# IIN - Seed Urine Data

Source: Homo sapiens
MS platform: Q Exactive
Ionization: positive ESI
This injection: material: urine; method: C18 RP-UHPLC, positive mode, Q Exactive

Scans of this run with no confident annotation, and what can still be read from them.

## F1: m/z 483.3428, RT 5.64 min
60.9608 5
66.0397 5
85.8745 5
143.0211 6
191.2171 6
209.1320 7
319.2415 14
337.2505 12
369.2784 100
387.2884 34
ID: C26H47N2O6+; most likely C26H43NO6 as [M+NH4]+. No structure assigned. Confidence 0.74.
Assigned peaks: m/z 387.2884 C25H39O3+; m/z 369.2784 C25H37O2+; m/z 319.2415 C24H31+; m/z 209.1320 C16H17+
Candidates for C26H43NO6 [M+NH4]+, with the chance of each: COC(=O)CCC(C)C1CCC2C3C(O)CC4CC(OC(N)=O)CCC4(C)C3CC(O)C12C, p=27%; CC(CCC(=O)NCOC=O)C1CCC2C3C(O)CC4CC(O)CCC4(C)C3CC(O)C12C, p=3%; none of these, p=70%

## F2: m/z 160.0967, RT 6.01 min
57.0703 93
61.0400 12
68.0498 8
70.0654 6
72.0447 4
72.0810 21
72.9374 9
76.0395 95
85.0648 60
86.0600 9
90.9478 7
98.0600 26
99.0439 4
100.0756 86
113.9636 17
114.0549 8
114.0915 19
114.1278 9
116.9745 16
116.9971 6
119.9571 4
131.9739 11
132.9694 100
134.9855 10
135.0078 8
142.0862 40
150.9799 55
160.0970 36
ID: C7H14NO3+; most likely C7H13NO3 as [M+H]+. No structure assigned. Confidence 0.99.
Assigned peaks: m/z 160.0970 precursor; m/z 142.0862 C7H12NO2+; m/z 114.0915 C6H12NO+; m/z 114.0549 C5H8NO2+; m/z 100.0756 C5H10NO+; m/z 98.0600 C5H8NO+; m/z 86.0600 C4H8NO+; m/z 85.0648 C5H9O+; m/z 76.0395 C2H6NO2+; m/z 72.0810 C4H10N+; m/z 72.0447 C3H6NO+; m/z 70.0654 C4H8N+; m/z 68.0498 C4H6N+; m/z 57.0703 C4H9+
Candidates for C7H13NO3 [M+H]+, with the chance of each: Gly-C5:0, CCCCC(=O)NCC(=O)O, p=7%; Isovalerylglycine, CC(C)CC(=O)NCC(=O)O, p=4%; 2-methylbutyrylglycine, CCC(C)C(=O)NCC(=O)O, p=3%; none of these, p=86%

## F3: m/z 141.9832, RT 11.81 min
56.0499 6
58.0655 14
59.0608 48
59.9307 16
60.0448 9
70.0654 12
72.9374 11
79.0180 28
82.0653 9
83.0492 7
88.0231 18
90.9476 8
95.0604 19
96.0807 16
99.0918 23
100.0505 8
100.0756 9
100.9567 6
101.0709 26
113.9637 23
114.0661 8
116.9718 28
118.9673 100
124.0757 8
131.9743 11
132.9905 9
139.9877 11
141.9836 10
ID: By mass alone: 79.0180 C5H3O+. No confident formula. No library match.

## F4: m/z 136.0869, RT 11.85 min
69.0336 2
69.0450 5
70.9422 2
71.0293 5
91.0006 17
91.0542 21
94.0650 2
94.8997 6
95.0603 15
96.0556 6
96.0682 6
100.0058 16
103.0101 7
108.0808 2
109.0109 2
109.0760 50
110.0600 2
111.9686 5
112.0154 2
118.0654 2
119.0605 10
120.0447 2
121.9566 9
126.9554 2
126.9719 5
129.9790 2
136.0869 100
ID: C7H10N3+; most likely C7H9N3 as [M+H]+. No structure assigned. A better scan would help confirm this. Confidence 0.73.
Assigned peaks: m/z 136.0869 precursor; m/z 119.0605 C7H7N2+; m/z 109.0760 C6H9N2+; m/z 96.0556 C4H6N3+; m/z 95.0603 C5H7N2+; m/z 69.0450 C3H5N2+

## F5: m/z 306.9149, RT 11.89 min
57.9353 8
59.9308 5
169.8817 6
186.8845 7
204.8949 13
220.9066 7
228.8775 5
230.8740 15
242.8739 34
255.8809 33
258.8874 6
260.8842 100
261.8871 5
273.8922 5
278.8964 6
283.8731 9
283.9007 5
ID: Reads as inorganic or metal-containing ion. Confidence 0.80.

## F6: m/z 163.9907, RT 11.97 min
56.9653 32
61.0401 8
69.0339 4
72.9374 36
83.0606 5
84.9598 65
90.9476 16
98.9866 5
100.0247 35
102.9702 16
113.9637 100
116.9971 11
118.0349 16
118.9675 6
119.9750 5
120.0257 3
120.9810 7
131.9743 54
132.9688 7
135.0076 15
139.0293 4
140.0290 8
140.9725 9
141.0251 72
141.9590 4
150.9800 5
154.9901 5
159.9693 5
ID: Reads as inorganic or metal-containing ion. Confidence 0.80.
